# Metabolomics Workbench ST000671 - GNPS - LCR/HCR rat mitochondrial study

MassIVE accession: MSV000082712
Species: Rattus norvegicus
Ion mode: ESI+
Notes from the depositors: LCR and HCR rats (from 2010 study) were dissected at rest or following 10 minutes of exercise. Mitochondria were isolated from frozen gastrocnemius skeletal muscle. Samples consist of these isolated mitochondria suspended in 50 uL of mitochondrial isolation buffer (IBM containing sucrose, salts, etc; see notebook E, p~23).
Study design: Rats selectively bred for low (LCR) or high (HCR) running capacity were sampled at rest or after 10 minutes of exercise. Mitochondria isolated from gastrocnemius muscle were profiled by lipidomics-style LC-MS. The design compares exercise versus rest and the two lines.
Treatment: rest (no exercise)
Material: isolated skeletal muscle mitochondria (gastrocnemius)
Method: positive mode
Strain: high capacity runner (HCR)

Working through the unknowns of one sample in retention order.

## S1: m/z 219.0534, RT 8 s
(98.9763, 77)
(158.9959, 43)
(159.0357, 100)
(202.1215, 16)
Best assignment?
Reads as metal adduct ion.

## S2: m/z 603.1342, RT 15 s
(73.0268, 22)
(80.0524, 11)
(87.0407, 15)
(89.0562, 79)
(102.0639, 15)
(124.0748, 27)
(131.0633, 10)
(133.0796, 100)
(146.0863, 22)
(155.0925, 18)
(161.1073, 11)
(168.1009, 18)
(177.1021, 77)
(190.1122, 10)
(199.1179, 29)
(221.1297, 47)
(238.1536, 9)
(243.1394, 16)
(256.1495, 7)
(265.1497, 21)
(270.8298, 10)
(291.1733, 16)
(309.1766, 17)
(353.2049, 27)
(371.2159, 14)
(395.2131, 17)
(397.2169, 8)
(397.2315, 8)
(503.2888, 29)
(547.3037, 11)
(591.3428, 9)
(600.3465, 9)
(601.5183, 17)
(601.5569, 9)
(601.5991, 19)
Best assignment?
Fragments with one fitting formula: 161.1073 C10H13N2+, 155.0925 C6H11N4O+. No confident formula. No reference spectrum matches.

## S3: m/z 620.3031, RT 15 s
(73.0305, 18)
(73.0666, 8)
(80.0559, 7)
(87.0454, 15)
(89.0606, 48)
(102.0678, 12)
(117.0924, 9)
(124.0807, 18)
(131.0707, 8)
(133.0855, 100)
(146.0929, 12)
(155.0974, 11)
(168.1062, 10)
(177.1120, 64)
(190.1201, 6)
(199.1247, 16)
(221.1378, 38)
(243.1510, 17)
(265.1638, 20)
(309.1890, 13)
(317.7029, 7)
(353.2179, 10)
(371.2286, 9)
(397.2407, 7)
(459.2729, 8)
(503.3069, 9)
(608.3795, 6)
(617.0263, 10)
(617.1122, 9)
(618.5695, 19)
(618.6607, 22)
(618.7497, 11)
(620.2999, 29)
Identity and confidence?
Fragments with one fitting formula: 131.0707 C6H11O3+, 89.0606 C4H9O2+. Commonly read as 89.0606 (polyethylene glycol unit), though other structures fit. No confident formula. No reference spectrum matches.

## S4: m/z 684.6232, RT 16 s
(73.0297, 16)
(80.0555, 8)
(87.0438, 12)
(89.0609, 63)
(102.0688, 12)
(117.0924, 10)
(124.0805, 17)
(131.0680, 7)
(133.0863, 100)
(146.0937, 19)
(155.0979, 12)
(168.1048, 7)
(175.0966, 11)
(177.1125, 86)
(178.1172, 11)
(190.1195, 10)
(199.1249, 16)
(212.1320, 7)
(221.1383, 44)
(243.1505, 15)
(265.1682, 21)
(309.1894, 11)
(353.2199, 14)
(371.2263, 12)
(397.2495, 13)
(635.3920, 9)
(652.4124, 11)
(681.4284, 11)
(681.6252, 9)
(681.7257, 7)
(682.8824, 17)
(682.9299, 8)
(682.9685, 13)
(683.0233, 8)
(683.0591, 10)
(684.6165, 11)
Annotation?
Fragments with one fitting formula: 133.0863 C6H13O3+, 87.0438 C4H7O2+. Commonly read as 133.0863 (polyethylene glycol unit), though other structures fit. No confident formula. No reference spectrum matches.

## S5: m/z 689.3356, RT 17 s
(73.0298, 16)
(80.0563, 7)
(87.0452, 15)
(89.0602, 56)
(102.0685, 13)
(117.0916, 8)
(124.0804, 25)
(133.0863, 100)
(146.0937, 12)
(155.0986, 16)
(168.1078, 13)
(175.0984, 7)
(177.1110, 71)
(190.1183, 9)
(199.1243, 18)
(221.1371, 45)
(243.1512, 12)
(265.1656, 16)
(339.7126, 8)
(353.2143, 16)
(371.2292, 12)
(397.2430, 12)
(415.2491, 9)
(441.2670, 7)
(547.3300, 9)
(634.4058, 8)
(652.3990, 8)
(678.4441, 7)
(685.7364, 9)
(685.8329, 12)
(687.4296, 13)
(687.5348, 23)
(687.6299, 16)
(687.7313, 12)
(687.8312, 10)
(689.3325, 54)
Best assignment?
Fragments with one fitting formula: 133.0863 C6H13O3+, 117.0916 C6H13O2+, 89.0602 C4H9O2+. Commonly read as 133.0863 (polyethylene glycol unit), 89.0602 (polyethylene glycol unit), though other structures fit. No confident formula. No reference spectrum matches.

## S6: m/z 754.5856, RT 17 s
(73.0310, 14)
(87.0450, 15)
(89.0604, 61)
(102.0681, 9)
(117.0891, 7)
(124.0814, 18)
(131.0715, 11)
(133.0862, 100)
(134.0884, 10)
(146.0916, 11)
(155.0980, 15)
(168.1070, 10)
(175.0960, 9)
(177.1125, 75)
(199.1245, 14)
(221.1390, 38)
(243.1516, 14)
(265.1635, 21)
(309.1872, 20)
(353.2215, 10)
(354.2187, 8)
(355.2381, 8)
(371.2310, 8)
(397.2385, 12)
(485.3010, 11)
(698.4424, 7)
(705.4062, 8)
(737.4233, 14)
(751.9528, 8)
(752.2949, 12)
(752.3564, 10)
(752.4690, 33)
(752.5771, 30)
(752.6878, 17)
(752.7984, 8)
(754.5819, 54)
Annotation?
Fragments with one fitting formula: 133.0862 C6H13O3+, 89.0604 C4H9O2+, 87.0450 C4H7O2+. Commonly read as 133.0862 (polyethylene glycol unit), 89.0604 (polyethylene glycol unit), though other structures fit. No confident formula. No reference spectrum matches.

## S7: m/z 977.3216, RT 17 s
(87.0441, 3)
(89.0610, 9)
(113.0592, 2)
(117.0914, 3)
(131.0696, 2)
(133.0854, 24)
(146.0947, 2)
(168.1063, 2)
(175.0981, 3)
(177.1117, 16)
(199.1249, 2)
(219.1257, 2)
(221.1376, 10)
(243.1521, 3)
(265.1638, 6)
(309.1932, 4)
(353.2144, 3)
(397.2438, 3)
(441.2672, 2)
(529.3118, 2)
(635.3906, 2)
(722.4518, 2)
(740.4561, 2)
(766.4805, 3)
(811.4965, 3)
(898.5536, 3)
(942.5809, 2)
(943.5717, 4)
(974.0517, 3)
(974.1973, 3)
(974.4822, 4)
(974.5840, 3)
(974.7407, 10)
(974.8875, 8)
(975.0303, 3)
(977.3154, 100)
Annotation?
Fragments with one fitting formula: 117.0914 C6H13O2+, 87.0441 C4H7O2+. No confident formula. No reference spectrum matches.

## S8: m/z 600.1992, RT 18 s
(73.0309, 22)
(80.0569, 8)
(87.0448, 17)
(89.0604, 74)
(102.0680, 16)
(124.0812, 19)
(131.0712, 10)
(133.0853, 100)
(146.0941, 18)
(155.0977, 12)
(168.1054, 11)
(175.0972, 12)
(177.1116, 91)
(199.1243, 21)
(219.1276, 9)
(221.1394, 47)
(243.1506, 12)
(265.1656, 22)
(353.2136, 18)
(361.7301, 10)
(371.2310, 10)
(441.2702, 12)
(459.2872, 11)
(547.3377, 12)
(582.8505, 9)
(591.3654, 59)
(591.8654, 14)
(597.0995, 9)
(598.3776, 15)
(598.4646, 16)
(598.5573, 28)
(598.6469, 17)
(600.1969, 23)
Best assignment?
Fragments with one fitting formula: 131.0712 C6H11O3+, 89.0604 C4H9O2+, 87.0448 C4H7O2+. Commonly read as 89.0604 (polyethylene glycol unit), though other structures fit. No confident formula. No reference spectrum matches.

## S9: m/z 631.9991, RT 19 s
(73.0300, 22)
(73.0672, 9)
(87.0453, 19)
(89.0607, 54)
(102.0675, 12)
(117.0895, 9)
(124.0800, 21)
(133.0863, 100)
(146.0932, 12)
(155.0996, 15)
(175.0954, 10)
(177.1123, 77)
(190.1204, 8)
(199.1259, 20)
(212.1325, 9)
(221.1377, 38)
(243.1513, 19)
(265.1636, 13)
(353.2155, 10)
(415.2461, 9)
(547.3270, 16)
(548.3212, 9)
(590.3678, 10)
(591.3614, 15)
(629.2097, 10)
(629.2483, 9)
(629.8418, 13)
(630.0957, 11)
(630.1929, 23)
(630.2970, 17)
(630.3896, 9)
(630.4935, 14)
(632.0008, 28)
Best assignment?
Fragments with one fitting formula: 133.0863 C6H13O3+, 89.0607 C4H9O2+. Commonly read as 133.0863 (polyethylene glycol unit), 89.0607 (polyethylene glycol unit), though other structures fit. No confident formula. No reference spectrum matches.

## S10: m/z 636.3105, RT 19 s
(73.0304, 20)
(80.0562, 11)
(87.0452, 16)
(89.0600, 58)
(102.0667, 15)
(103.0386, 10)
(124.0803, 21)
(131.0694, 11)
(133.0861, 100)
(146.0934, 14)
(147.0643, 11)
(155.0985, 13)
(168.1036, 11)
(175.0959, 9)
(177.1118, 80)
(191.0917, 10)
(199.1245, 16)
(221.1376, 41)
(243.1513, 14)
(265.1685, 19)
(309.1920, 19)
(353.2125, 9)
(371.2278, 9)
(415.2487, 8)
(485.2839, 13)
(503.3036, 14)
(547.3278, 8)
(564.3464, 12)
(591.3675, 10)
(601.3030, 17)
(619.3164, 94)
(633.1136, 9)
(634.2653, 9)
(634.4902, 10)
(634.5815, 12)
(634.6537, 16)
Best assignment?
Fragments with one fitting formula: 133.0861 C6H13O3+, 103.0386 C4H7O3+, 89.0600 C4H9O2+. Commonly read as 133.0861 (polyethylene glycol unit), 89.0600 (polyethylene glycol unit), though other structures fit. No confident formula. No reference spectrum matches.

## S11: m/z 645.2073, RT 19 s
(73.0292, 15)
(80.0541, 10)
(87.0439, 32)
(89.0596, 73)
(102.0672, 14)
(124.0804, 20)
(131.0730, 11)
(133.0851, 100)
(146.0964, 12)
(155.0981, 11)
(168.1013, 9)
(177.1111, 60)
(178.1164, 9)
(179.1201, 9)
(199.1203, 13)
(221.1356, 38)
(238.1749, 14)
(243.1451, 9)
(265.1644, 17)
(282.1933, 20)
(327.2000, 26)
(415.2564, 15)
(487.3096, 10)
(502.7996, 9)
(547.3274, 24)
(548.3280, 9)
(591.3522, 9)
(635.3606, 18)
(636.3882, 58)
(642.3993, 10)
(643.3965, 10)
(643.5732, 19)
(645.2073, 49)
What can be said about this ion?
Fragments with one fitting formula: 146.0964 C10H12N+, 89.0596 C4H9O2+, 87.0439 C4H7O2+, 73.0292 C3H5O2+. Commonly read as 89.0596 (polyethylene glycol unit), though other structures fit. No confident formula. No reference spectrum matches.

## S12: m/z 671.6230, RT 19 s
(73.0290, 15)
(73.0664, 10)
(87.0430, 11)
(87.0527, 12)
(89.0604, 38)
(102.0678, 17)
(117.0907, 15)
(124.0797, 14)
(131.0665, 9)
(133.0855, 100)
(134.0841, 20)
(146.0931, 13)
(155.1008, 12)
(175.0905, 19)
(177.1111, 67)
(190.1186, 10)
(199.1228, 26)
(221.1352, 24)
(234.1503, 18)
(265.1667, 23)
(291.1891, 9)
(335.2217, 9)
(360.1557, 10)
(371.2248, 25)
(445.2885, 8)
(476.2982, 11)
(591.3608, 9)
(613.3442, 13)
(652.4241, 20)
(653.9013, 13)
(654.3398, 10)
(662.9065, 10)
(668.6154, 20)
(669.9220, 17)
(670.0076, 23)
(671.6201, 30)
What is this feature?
Fragments with one fitting formula: 89.0604 C4H9O2+, 73.0290 C3H5O2+. Commonly read as 89.0604 (polyethylene glycol unit), though other structures fit. No confident formula. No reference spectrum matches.

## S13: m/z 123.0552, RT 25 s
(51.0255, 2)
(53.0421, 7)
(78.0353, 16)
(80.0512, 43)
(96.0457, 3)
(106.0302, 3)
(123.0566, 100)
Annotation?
Best ion formula, uncertain: C6H7N2O+. This spectrum alone may not be enough to confirm it.

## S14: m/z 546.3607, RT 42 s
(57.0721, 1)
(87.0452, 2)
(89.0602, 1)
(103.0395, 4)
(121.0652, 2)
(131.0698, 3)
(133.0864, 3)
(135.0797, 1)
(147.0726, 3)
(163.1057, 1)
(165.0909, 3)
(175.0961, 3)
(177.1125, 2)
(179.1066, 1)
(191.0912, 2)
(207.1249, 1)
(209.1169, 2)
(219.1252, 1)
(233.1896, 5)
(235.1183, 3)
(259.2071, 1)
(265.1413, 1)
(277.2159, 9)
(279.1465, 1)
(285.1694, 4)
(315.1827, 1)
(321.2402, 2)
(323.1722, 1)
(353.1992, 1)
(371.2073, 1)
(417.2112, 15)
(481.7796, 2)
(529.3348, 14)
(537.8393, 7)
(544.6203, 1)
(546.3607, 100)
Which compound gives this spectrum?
Mass differences fit NH3 to 529.3348. Fragments with one fitting formula: 133.0864 C6H13O3+, 121.0652 C8H9O+, 103.0395 C4H7O3+, 89.0602 C4H9O2+. Commonly read as 133.0864 (polyethylene glycol unit), though other structures fit. Candidate ion formulas, none certain: C26H53NNaO9+, score 0.18. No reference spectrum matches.

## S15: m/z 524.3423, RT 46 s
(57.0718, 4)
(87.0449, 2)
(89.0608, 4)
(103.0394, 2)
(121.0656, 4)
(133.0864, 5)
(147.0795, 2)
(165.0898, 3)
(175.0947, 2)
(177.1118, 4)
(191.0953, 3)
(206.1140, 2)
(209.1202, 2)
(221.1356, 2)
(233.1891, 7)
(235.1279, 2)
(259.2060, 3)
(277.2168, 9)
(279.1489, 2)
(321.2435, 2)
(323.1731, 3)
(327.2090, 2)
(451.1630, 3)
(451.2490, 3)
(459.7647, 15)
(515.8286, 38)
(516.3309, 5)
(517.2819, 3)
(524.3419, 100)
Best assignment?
Fragments with one fitting formula: 133.0864 C6H13O3+, 121.0656 C8H9O+, 87.0449 C4H7O2+. No confident formula. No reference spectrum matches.

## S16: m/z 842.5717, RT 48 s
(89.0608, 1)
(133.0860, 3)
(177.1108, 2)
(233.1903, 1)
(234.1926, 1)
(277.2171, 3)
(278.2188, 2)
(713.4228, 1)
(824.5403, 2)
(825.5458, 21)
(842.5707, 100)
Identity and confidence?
Best ion formula, uncertain: C42H82NO15+. What was isolated is the M+2 isotope of that ion.
